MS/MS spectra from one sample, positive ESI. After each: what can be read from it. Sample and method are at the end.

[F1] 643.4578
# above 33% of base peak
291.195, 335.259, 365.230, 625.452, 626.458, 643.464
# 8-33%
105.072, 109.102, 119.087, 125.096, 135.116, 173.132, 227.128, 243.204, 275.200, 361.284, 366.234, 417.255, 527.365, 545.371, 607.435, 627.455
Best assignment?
Precursor loses 2 H2O to 607.435. Fragments with one fitting formula: 173.132 C13H17+, 135.116 C10H15+, 109.102 C8H13+. Retention 10.0 min.

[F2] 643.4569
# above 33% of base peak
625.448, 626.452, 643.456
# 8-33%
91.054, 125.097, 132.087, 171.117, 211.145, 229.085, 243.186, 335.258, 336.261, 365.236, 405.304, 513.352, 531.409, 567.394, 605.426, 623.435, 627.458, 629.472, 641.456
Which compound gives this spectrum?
Tentative composition C39H63O7+. This scan alone may not settle the call. Retention 10.1 min.

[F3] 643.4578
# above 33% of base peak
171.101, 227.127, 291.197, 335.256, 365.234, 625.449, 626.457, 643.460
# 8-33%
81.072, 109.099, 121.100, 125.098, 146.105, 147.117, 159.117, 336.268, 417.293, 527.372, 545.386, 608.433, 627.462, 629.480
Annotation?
Tentative composition C39H63O7+. This scan alone may not settle the call. (p = 0.77). Retention 10.1 min.
Peaks: 121.100 C9H13+ | 147.117 C11H15+ | 159.117 C12H15+ | 171.101 C9H15O3+ | 227.127 C12H19O4+ | 291.197 C18H27O3+ | 335.256 C21H35O3+ | 336.268 C21H36O3+• | 527.372 C33H51O5+ (C6H12O2 lost) | 545.386 C33H53O6+ (C6H10O lost) | 625.449 C39H61O6+ (H2O lost) | 626.457 C39H62O6+• | 643.460 C39H63O7+ precursor

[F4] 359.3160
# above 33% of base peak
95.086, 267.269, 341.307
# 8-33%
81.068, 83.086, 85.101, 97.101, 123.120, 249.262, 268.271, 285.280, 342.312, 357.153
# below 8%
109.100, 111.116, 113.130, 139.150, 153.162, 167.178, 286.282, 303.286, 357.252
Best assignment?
Probably MG 18:0, C21H42O4, as [M+H]+. (p = 0.75). Retention 10.2 min.
Peaks: 83.086 C6H11+ | 85.101 C6H13+ | 95.086 C7H11+ | 97.101 C7H13+ | 109.100 C8H13+ | 111.116 C8H15+ | 167.178 C12H23+ (C9H20O4 lost) | 267.269 C18H35O+ (C3H8O3 lost) | 285.280 C18H37O2+ (C3H6O2 lost) | 341.307 C21H41O3+ (H2O lost)

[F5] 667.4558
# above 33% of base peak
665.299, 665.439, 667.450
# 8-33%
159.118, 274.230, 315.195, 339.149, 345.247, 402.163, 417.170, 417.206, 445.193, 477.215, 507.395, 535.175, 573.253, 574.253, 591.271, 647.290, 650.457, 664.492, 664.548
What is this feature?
Tentative composition C39H64NaO7+. This scan alone may not settle the call. Retention 10.2 min.

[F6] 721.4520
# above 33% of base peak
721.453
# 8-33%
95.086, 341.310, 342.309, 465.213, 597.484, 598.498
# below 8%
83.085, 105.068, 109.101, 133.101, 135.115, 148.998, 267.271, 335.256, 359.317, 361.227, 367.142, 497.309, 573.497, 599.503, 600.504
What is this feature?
Fragments with one fitting formula: 133.101 C10H13+, 109.101 C8H13+, 95.086 C7H11+, 83.085 C6H11+. Retention 10.2 min.

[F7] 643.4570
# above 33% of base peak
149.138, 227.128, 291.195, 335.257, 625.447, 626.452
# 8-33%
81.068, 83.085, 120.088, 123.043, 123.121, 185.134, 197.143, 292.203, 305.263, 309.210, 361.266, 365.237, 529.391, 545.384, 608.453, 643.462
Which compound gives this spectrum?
Tentative composition C39H63O7+. Retention 10.1 min.

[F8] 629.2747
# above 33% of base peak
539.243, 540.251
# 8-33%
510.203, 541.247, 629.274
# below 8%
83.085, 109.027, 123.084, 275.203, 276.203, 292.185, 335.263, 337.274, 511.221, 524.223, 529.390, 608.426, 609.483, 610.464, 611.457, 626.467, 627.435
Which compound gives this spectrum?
Ion C36H38N4NaO5+, likely [M+Na]+ of C36H38N4O5; structure open. (p = 0.71). Retention 10.1 min.

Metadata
Source: Citrus sinensis
Acquired on: maXis 4G
Preparation in this study: Leaves extracted with ethanol; LC-MS on a maXis 4G QTOF mass spectrometer.
Material: leaf
Extract: ethanol
Method: maXis 4G LC-MS
Project: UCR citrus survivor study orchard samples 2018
